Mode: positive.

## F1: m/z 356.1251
138.0523 Th / 15.1 <C5H9NNaO2+>
168.0503 Th / 6.3
195.0738 Th / 40.9 <C7H12N2NaO3+>
209.0893 Th / 4.0 <C8H14N2NaO3+>
241.0613 Th / 2.3
259.0721 Th / 8.0 <C8H16N2NaO4S+ loss of C5H7NO>
265.1028 Th / 30.1 <C10H16N3NaO4+•>
292.1261 Th / 75.3 <C12H19N3NaO4+ loss of CH4OS>
356.1239 Th / 100.0 <C13H23N3NaO5S+ precursor>
ID: Ion formula probably C13H23N3NaO5S+. Collision energy 30.

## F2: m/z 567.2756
63.0294 Th / 3.7
179.0425 Th / 2.0 <C6H8N2NaO3+>
208.0693 Th / 2.2 <C7H11N3NaO3+>
281.1218 Th / 3.7 <C10H18N4NaO4+>
283.1010 Th / 5.1 <C9H16N4NaO5+>
325.1483 Th / 2.4 <C12H22N4NaO5+>
327.1267 Th / 4.1 <C8H19N6O8+>
371.1534 Th / 2.7
380.1536 Th / 10.2 <C14H23N5NaO6+>
424.1797 Th / 11.6 <C16H27N5NaO7+>
468.2062 Th / 13.1 <C18H31N5NaO8+ loss of C5H9NO>
479.2217 Th / 2.2 <C19H32N6NaO7+ loss of C4H8O2>
523.2484 Th / 9.2 <C21H36N6NaO8+ loss of C2H4O>
567.2744 Th / 100.0 <C23H40N6NaO9+ precursor>
ID: Ion C23H40N6NaO9+, likely [M+Na]+ of C23H40N6O9; structure open. Collision energy 30.
Candidates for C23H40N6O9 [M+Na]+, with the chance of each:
- CC(C)C(NC(=O)C1CCCN1C(=O)C(NC(=O)C(CCC(N)=O)NC(=O)C(N)C(C)O)C(C)O)C(=O)O (in silico): 0.18
- not listed: 0.82

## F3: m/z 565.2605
70.0657 Th / 12.2 <C4H8N+>
138.0522 Th / 2.2 <C5H9NNaO2+>
207.1124 Th / 3.5 <C11H15N2O2+>
211.1050 Th / 6.2 <C8H16N2NaO3+>
217.1180 Th / 6.5
266.1113 Th / 2.2 <C10H17N3NaO4+>
308.1573 Th / 14.1 <C10H22N5O6+>
331.1604 Th / 4.8
390.2102 Th / 6.5 <C16H33NNaO8+>
391.1943 Th / 12.2
418.2054 Th / 2.4
419.1892 Th / 4.7
436.2159 Th / 31.3 <C18H31N5NaO6+>
565.2583 Th / 100.0 <C23H38N6NaO9+ precursor>
ID: Ion C23H38N6NaO9+, likely [M+Na]+ of C23H38N6O9; structure open. This ion alone may not settle the call. Collision energy 30.

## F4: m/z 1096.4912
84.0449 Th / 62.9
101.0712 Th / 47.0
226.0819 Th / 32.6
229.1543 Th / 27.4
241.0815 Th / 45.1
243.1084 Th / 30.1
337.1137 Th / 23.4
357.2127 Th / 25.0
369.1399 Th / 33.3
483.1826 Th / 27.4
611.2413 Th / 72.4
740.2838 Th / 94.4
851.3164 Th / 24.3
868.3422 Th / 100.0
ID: Small ions: 101.0712 C4H9N2O+, 84.0449 C4H6NO+. Collision energy 30.

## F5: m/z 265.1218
55.0549 Th / 3.2
56.0501 Th / 5.4 <C3H6N+>
72.0813 Th / 47.2 <C4H10N+>
74.0242 Th / 22.5 <C2H4NO2+>
75.0268 Th / 12.3 <C3H7S+>
102.0552 Th / 3.1
130.0498 Th / 16.1 <C5H8NO3+>
149.0265 Th / 7.0 <C5H9O3S+>
166.0530 Th / 100.0 <C5H12NO3S+ loss of C5H9NO>
166.0858 Th / 6.0 <C9H12NO2+ loss of CH9NO2S>
201.1231 Th / 27.8 <C9H17N2O3+ loss of CH4OS>
265.1212 Th / 37.0 <C10H21N2O4S+ precursor>
ID: Tentatively CC(C)C(N)C(=O)NC(CC[S+](C)[O-])C(=O)O or a related isomer (C10H20N2O4S, [M+H]+). Class: Carboxylic acids and derivatives. Collision energy 30.
Candidates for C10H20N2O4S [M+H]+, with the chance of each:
- CC(C)C(N)C(=O)NC(CC[S+](C)[O-])C(=O)O: 0.64
- not listed: 0.36

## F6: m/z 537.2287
70.0656 Th / 1.6
195.0736 Th / 4.2 <C7H12N2NaO3+>
208.1054 Th / 6.4 <C8H15N3NaO2+>
254.1109 Th / 2.4 <C9H17N3NaO4+>
282.2784 Th / 1.6
324.1153 Th / 2.3 <C9H18N5O8+>
351.1631 Th / 5.6
362.1785 Th / 2.7 <C14H29NNaO8+>
391.1577 Th / 9.2 <C13H23N6O8+>
404.2259 Th / 2.2
408.1846 Th / 43.3 <C16H27N5NaO6+>
450.2316 Th / 4.6 <C19H33N5NaO6+ loss of C2HNO3>
520.2009 Th / 4.4 <C21H31N5NaO9+ loss of NH3>
537.2264 Th / 100.0 <C21H34N6NaO9+ precursor>
ID: Ion C21H34N6NaO9+, likely [M+Na]+ of C21H34N6O9; structure open. Class: Carboxylic acids and derivatives. Collision energy 30.

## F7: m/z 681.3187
70.0657 Th / 4.8 <C4H8N+>
264.1676 Th / 3.6
309.1894 Th / 2.4 <C13H26N4NaO3+>
335.2045 Th / 6.6 <C12H27N6O5+>
361.1835 Th / 4.0
378.2104 Th / 5.5
406.2054 Th / 4.3
407.1892 Th / 6.9
423.2323 Th / 4.0
424.2160 Th / 9.7
506.2694 Th / 6.4
507.2521 Th / 4.5
552.2747 Th / 21.5 <C22H39N7NaO8+>
681.3167 Th / 100.0 <C27H46N8NaO11+ precursor>
ID: Ion C27H46N8NaO11+, likely [M+Na]+ of C27H46N8O11; structure open. Class: Polypeptides. This ion alone may not settle the call. Collision energy 30.

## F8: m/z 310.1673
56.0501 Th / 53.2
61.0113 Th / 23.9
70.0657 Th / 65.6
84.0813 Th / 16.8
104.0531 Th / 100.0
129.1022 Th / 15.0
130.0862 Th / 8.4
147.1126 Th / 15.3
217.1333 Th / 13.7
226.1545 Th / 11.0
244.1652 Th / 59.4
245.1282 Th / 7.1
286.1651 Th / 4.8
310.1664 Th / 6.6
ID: Small ions: 130.0862 C6H12NO2+, 129.1022 C6H13N2O+, 84.0813 C5H10N+. Collision energy 30.

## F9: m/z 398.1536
70.0658 Th / 2.4
124.0371 Th / 2.1
152.0316 Th / 2.3
156.0266 Th / 12.6 <C4H7NNaO4+>
170.0423 Th / 3.5 <C5H9NNaO4+>
267.0582 Th / 7.9 <C9H12N2NaO6+>
268.0428 Th / 4.8 <C9H11NNaO7+>
269.1105 Th / 7.1 <C10H18N2NaO5+>
285.0689 Th / 59.8 <C9H14N2NaO7+>
299.0845 Th / 2.0
380.1431 Th / 2.4 <C15H23N3NaO7+ loss of H2O>
398.1528 Th / 100.0 <C15H25N3NaO8+ precursor>
ID: Tentatively Asp-Ile-Glu, CCC(C)C(NC(=O)C(N)CC(=O)O)C(=O)NC(CCC(=O)O)C(=O)O or a related isomer (C15H25N3O8, [M+Na]+). Class: Polypeptides. Collision energy 30.

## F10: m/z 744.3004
310.1001 Th / 2.9 <C8H16N5O8+>
368.1578 Th / 3.3
407.1530 Th / 3.9
450.1968 Th / 2.4
464.2264 Th / 3.7
465.2103 Th / 6.5
547.2635 Th / 8.8
548.2478 Th / 4.9
593.2684 Th / 12.6 <C28H38N6NaO7+>
618.3015 Th / 2.9
653.2773 Th / 2.6 <C32H41N6O7S+ loss of H6NNaO3>
662.2902 Th / 2.6
680.3004 Th / 31.7 <C31H43N7NaO9+ loss of CH4OS>
744.2986 Th / 100.0 <C32H47N7NaO10S+ precursor>
ID: Ion C32H47N7NaO10S+, likely [M+Na]+ of C32H47N7O10S; structure open. This ion alone may not settle the call. Collision energy 30.

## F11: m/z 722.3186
70.0657 Th / 59.9 <C4H8N+>
101.0712 Th / 8.2 <C4H9N2O+>
115.0868 Th / 9.3 <C5H11N2O+>
126.0550 Th / 8.3 <C6H8NO2+>
203.1177 Th / 10.5 <C12H15N2O+>
216.0976 Th / 12.1 <C8H14N3O4+>
217.0817 Th / 10.5 <C8H13N2O5+>
226.1182 Th / 20.2 <C10H16N3O3+>
267.1158 Th / 9.4 <C13H19N2O2S+>
323.1709 Th / 7.7
328.1648 Th / 9.8 <C10H26N5O5S+>
331.1606 Th / 22.9
428.2135 Th / 100.0 <C18H30N5O7+>
722.3169 Th / 38.6 <C32H48N7O10S+ precursor>
ID: Ion C32H48N7O10S+, likely [M+H]+ of C32H47N7O10S; structure open. Class: Polypeptides. Collision energy 30.
Candidates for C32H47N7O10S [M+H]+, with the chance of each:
- CS(=O)CCC(N)C(=O)NC(Cc1ccccc1)C(=O)N1CCCC1C(=O)N1CCCC1C(=O)NC(CCC(N)=O)C(=O)NC(CO)C(=O)O (in silico): 0.19
- not listed: 0.81

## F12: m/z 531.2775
70.0657 Th / 100.0 <C4H8N+>
72.0813 Th / 10.1 <C4H10N+>
83.0609 Th / 7.4 <C4H7N2+>
140.0704 Th / 25.8 <C7H10NO2+>
169.1333 Th / 71.6 <C9H17N2O+>
184.1079 Th / 20.3 <C8H14N3O2+>
185.0918 Th / 12.1 <C8H13N2O3+>
197.1282 Th / 38.1 <C10H17N2O2+>
212.1028 Th / 12.0 <C9H14N3O3+>
302.1705 Th / 71.2 <C13H24N3O5+>
381.2132 Th / 7.9
409.2076 Th / 10.3 <C19H29N4O6+>
513.2661 Th / 25.1 <C22H37N6O8+ loss of H2O>
531.2773 Th / 27.3 <C22H39N6O9+ precursor>
ID: Ion formula probably C22H39N6O9+. Collision energy 30.

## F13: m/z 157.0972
55.0549 Th / 4.1 <C4H7+>
72.0814 Th / 100.0 <C4H10N+ loss of C3H3NO2>
129.1022 Th / 29.9 <C6H13N2O+ loss of CO>
ID: Ion formula C7H13N2O2+; adduct and structure open. Collision energy 30.

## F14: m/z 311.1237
84.0449 Th / 4.4 <C4H6NO+>
91.0547 Th / 5.6 <C7H7+>
119.0492 Th / 8.5 <C8H7O+>
136.0756 Th / 100.0 <C8H10NO+>
148.0603 Th / 8.4 <C5H10NO4+>
311.1232 Th / 19.9 <C14H19N2O6+ precursor>
ID: Likely tyrosylglutamic acid, NC(Cc1ccc(O)cc1)C(=O)NC(CCC(=O)O)C(=O)O or a close isomer (C14H18N2O6, [M+H]+). Class: Carboxylic acids and derivatives. Collision energy 30.
Candidates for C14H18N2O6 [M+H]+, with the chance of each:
- tyrosylglutamic acid, NC(Cc1ccc(O)cc1)C(=O)NC(CCC(=O)O)C(=O)O: 0.76
- not listed: 0.24

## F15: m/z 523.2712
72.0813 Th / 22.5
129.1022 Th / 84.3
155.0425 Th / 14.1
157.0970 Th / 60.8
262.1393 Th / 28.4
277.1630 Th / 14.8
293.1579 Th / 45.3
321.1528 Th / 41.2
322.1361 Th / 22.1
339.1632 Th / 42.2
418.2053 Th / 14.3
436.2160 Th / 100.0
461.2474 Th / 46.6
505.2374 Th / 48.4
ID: Small ions: 157.0970 C7H13N2O2+, 129.1022 C6H13N2O+. Collision energy 30.

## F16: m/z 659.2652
70.0657 Th / 7.3 <C4H8N+>
128.0319 Th / 6.2 <C3H7NNaO3+>
191.0789 Th / 6.2 <C8H12N2NaO2+>
209.0895 Th / 5.3 <C8H14N2NaO3+>
234.1212 Th / 4.2 <C10H17N3NaO2+>
278.1106 Th / 6.7
296.1212 Th / 32.4
381.1379 Th / 3.4
443.1897 Th / 25.1
468.1696 Th / 7.7 <C17H27N5NaO9+>
494.1855 Th / 2.9 <C19H29N5NaO9+>
512.1961 Th / 22.4 <C19H31N5NaO10+>
615.2380 Th / 4.4 <C26H36N6NaO10+ loss of C2H4O>
659.2643 Th / 100.0 <C28H40N6NaO11+ precursor>
ID: Ion C28H40N6NaO11+, likely [M+Na]+ of C28H40N6O11; structure open. Class: Polypeptides. Collision energy 30.

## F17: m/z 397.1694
70.0657 Th / 3.3 <C4H8N+>
151.0475 Th / 5.1 <C5H8N2NaO2+>
152.0318 Th / 4.9 <C5H7NNaO3+>
155.0425 Th / 8.7 <C4H8N2NaO3+>
169.0582 Th / 9.1 <C5H10N2NaO3+>
180.0264 Th / 2.0 <C6H7NNaO4+>
237.1204 Th / 2.5
268.1264 Th / 6.5 <C10H19N3NaO4+>
269.1108 Th / 2.7 <C10H18N2NaO5+>
282.1420 Th / 19.4 <C11H21N3NaO4+>
308.1569 Th / 2.4
352.1474 Th / 2.2 <C14H23N3NaO6+ loss of CH3NO>
380.1423 Th / 8.7 <C15H23N3NaO7+ loss of NH3>
397.1688 Th / 100.0 <C15H26N4NaO7+ precursor>
ID: Ion C15H26N4NaO7+, likely [M+Na]+ of C15H26N4O7; structure open. Collision energy 30.
Candidates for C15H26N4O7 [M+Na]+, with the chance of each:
- CC(C)CC(NC(=O)CCC(N)C(=O)O)C(=O)NC(CC(N)=O)C(=O)O: 0.08
- Glu-Ile-Asn, CCC(C)C(NC(=O)C(N)CCC(=O)O)C(=O)NC(CC(N)=O)C(=O)O: 0.05
- Glu-Leu-Asn, CC(C)CC(NC(=O)C(N)CCC(=O)O)C(=O)NC(CC(N)=O)C(=O)O: 0.04
- Asp-Ile-Gln, CCC(C)C(NC(=O)C(N)CC(=O)O)C(=O)NC(CCC(N)=O)C(=O)O: 0.04
- not listed: 0.79

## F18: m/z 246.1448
55.0549 Th / 4.1 <C4H7+>
72.0814 Th / 61.6 <C4H10N+>
84.0449 Th / 9.7 <C4H6NO+>
86.0969 Th / 3.7
130.0499 Th / 51.2 <C5H8NO3+>
147.0763 Th / 100.0 <C5H11N2O3+ loss of C5H9NO>
229.1180 Th / 5.2 <C10H17N2O4+ loss of NH3>
246.1447 Th / 17.1 <C10H20N3O4+ precursor>
ID: Tentatively H-Val-Gln-OH, CC(C)C(N)C(=O)NC(CCC(N)=O)C(=O)O or a related isomer (C10H19N3O4, [M+H]+). Class: Carboxylic acids and derivatives. Collision energy 30.
Candidates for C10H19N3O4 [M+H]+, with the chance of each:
- H-Val-Gln-OH, CC(C)C(N)C(=O)NC(CCC(N)=O)C(=O)O: 0.54
- not listed: 0.46

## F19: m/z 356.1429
70.0657 Th / 0.8 <C4H8N+>
82.0268 Th / 1.6 <C2H5NNaO+>
89.0337 Th / 0.9 <C2H5N2O2+>
128.0318 Th / 2.6 <C3H7NNaO3+>
152.0317 Th / 6.9 <C5H7NNaO3+>
170.0422 Th / 11.8 <C5H9NNaO4+>
181.0946 Th / 3.0 <C7H14N2NaO2+>
197.0892 Th / 1.3 <C7H14N2NaO3+>
209.0895 Th / 2.3 <C8H14N2NaO3+>
227.0998 Th / 9.8 <C8H16N2NaO4+>
257.0739 Th / 2.4 <C8H14N2NaO6+ loss of C5H9NO>
326.1319 Th / 3.7 <C12H21N3NaO6+ loss of CH2O>
338.1326 Th / 1.1 <C13H21N3NaO6+ loss of H2O>
356.1422 Th / 100.0 <C13H23N3NaO7+ precursor>
ID: Ion formula probably C13H23N3NaO7+. Collision energy 30.

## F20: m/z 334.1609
60.0450 Th / 7.8 <C2H6NO+>
72.0814 Th / 33.5 <C4H10N+>
74.0606 Th / 4.2 <C3H8NO+>
84.0449 Th / 5.4 <C4H6NO+>
87.0558 Th / 10.8 <C3H7N2O+>
114.0915 Th / 11.8 <C6H12NO+>
130.0500 Th / 5.4 <C5H8NO3+>
148.0603 Th / 34.4 <C5H10NO4+>
159.1127 Th / 100.0 <C7H15N2O2+>
171.0765 Th / 3.5
187.1076 Th / 45.9 <C8H15N2O3+>
189.0868 Th / 3.6
217.0816 Th / 9.4 <C8H13N2O5+>
334.1603 Th / 6.2 <C13H24N3O7+ precursor>
ID: Tentatively Ser-Val-Glu, CC(C)C(NC(=O)C(N)CO)C(=O)NC(CCC(=O)O)C(=O)O or a related isomer (C13H23N3O7, [M+H]+). Class: Polypeptides. Collision energy 30.
Candidates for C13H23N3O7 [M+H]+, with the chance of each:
- Ser-Val-Glu, CC(C)C(NC(=O)C(N)CO)C(=O)NC(CCC(=O)O)C(=O)O: 0.56
- not listed: 0.44

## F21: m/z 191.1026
56.0501 Th / 10.3 <C3H6N+>
74.0606 Th / 100.0 <C3H8NO+>
84.0449 Th / 6.1 <C4H6NO+>
90.0554 Th / 5.4 <C3H8NO2+>
173.0918 Th / 3.9
191.1024 Th / 5.2 <C7H15N2O4+ precursor>
ID: Tentatively H-thr-ala-oh, CC(NC(=O)C(N)C(C)O)C(=O)O or a related isomer (C7H14N2O4, [M+H]+). Class: Carboxylic acids and derivatives. Collision energy 30.
Candidates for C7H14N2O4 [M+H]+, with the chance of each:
- H-thr-ala-oh, CC(NC(=O)C(N)C(C)O)C(=O)O: 0.65
- not listed: 0.35

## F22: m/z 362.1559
70.0658 Th / 4.0 <C4H8N+>
72.0814 Th / 41.0 <C4H10N+>
84.0449 Th / 9.3 <C4H6NO+>
88.0398 Th / 7.2 <C3H6NO2+>
102.0553 Th / 7.0 <C4H8NO2+>
127.0867 Th / 13.7 <C6H11N2O+>
130.0499 Th / 8.6 <C5H8NO3+>
142.0862 Th / 17.4 <C7H12NO2+>
148.0603 Th / 38.6 <C5H10NO4+>
169.0971 Th / 7.3 <C8H13N2O2+>
187.1076 Th / 100.0 <C8H15N2O3+>
215.1025 Th / 38.8 <C9H15N2O4+>
362.1549 Th / 4.2 <C14H24N3O8+ precursor>
ID: Tentatively Asp-Val-Glu, CC(C)C(NC(=O)C(N)CC(=O)O)C(=O)NC(CCC(=O)O)C(=O)O or a related isomer (C14H23N3O8, [M+H]+). Class: Polypeptides. Collision energy 30.
Candidates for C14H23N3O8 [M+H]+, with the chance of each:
- Asp-Val-Glu, CC(C)C(NC(=O)C(N)CC(=O)O)C(=O)NC(CCC(=O)O)C(=O)O: 0.42
- Val-Asp-Glu, CC(C)C(N)C(=O)NC(CC(=O)O)C(=O)NC(CCC(=O)O)C(=O)O: 0.07
- not listed: 0.51

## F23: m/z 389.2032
84.0449 Th / 23.0 <C4H6NO+>
86.0970 Th / 53.4 <C5H12N+>
101.0713 Th / 4.8 <C4H9N2O+>
102.0553 Th / 8.3 <C4H8NO2+>
130.0499 Th / 46.9 <C5H8NO3+>
147.0763 Th / 100.0 <C5H11N2O3+>
215.1389 Th / 19.2 <C10H19N2O3+>
223.0708 Th / 4.3
240.0974 Th / 3.0
241.0816 Th / 10.1 <C10H13N2O5+>
243.1337 Th / 15.3 <C11H19N2O4+>
258.1082 Th / 11.9 <C10H16N3O5+>
276.1189 Th / 5.1 <C10H18N3O6+>
389.2029 Th / 18.6 <C16H29N4O7+ precursor>
ID: Tentatively Leu-Glu-Gln, CC(C)CC(N)C(=O)NC(CCC(=O)O)C(=O)NC(CCC(N)=O)C(=O)O or a related isomer (C16H28N4O7, [M+H]+). Collision energy 30.
Candidates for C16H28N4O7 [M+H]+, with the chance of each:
- Leu-Glu-Gln, CC(C)CC(N)C(=O)NC(CCC(=O)O)C(=O)NC(CCC(N)=O)C(=O)O: 0.09
- Ile-Glu-Gln, CCC(C)C(N)C(=O)NC(CCC(=O)O)C(=O)NC(CCC(N)=O)C(=O)O: 0.06
- not listed: 0.85

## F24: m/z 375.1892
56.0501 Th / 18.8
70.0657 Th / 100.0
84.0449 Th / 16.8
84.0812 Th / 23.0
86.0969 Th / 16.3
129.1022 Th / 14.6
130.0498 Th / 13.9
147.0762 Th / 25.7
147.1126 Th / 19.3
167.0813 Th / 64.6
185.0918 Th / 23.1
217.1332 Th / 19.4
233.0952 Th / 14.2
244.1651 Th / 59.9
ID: Small ions: 167.0813 C8H11N2O2+, 147.1126 C6H15N2O2+, 147.0762 C5H11N2O3+, 130.0498 C5H8NO3+, 129.1022 C6H13N2O+, 86.0969 C5H12N+, 84.0812 C5H10N+, 84.0449 C4H6NO+. Collision energy 30.

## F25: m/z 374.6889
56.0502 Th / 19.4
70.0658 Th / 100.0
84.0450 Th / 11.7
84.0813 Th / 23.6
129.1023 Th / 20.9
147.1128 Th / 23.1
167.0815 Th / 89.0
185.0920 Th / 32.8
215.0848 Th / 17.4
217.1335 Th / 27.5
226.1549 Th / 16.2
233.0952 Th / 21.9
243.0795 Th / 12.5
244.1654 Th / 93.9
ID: Small ions: 167.0815 C8H11N2O2+, 147.1128 C6H15N2O2+, 129.1023 C6H13N2O+, 84.0813 C5H10N+. Collision energy 30.

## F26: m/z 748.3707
70.0658 Th / 84.2 <C4H8N+>
84.0813 Th / 13.5 <C5H10N+>
129.1023 Th / 16.6 <C6H13N2O+>
147.1127 Th / 17.4 <C6H15N2O2+>
167.0817 Th / 8.1 <C8H11N2O2+>
185.0920 Th / 15.3 <C8H13N2O3+>
217.1335 Th / 24.4 <C13H17N2O+>
226.1548 Th / 14.4 <C11H20N3O2+>
233.0953 Th / 16.2 <C9H17N2O3S+>
244.1654 Th / 64.3 <C11H22N3O3+>
245.1284 Th / 7.5 <C14H17N2O2+>
261.0901 Th / 17.8 <C10H17N2O4S+>
488.2868 Th / 9.1
748.3697 Th / 100.0 <C35H54N7O9S+ precursor>
ID: Likely CSCCC(NC(=O)C(N)CCC(=O)O)C(=O)N1CCCC1C(=O)NC(Cc1ccccc1)C(=O)N1CCCC1C(=O)NC(CCCCN)C(=O)O or a close isomer (C35H53N7O9S, [M+H]+). Class: Polypeptides. Collision energy 30.
Candidates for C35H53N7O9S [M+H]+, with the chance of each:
- CSCCC(NC(=O)C(N)CCC(=O)O)C(=O)N1CCCC1C(=O)NC(Cc1ccccc1)C(=O)N1CCCC1C(=O)NC(CCCCN)C(=O)O: 0.78
- not listed: 0.22

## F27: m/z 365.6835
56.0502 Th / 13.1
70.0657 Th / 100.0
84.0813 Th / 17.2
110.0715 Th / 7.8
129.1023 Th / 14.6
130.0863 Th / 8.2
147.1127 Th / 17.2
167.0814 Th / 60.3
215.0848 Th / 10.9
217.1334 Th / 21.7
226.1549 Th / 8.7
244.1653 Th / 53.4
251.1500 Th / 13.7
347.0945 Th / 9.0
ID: Small ions: 147.1127 C6H15N2O2+, 130.0863 C6H12NO2+, 129.1023 C6H13N2O+, 110.0715 C5H8N3+, 84.0813 C5H10N+. Collision energy 30.

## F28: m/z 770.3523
269.0930 Th / 3.0
285.1210 Th / 5.2 <C14H18N2NaO3+>
370.1556 Th / 7.1
382.1732 Th / 4.5
416.1614 Th / 8.4
499.1979 Th / 3.3
510.2697 Th / 2.8
513.2143 Th / 15.9
545.2031 Th / 2.9
624.2454 Th / 5.4
641.3105 Th / 12.2 <C30H46N6NaO6S+>
642.2568 Th / 17.2 <C29H41N5NaO8S+>
752.3401 Th / 5.4 <C35H51N7NaO8S+ loss of H2O>
770.3516 Th / 100.0 <C35H53N7NaO9S+ precursor>
ID: Likely CSCCC(NC(=O)C(N)CCC(=O)O)C(=O)N1CCCC1C(=O)NC(Cc1ccccc1)C(=O)N1CCCC1C(=O)NC(CCCCN)C(=O)O or a close isomer (C35H53N7O9S, [M+Na]+). Class: Polypeptides. This ion alone may not settle the call. Collision energy 30.

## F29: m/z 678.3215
70.0657 Th / 21.3 <C4H8N+>
147.0762 Th / 17.7 <C5H11N2O3+>
193.0719 Th / 5.1 <C8H9N4O2+>
217.0717 Th / 9.1
235.0822 Th / 59.1
244.1288 Th / 44.0 <C10H18N3O4+>
294.1187 Th / 7.9 <C11H20NO8+>
304.1033 Th / 50.3
322.1139 Th / 31.5
389.1927 Th / 10.7
407.2033 Th / 11.1
417.1874 Th / 16.6
435.1979 Th / 22.2
678.3198 Th / 100.0 <C29H44N9O10+ precursor>
ID: Ion formula probably C29H44N9O10+. Class: Polypeptides. Collision energy 30.
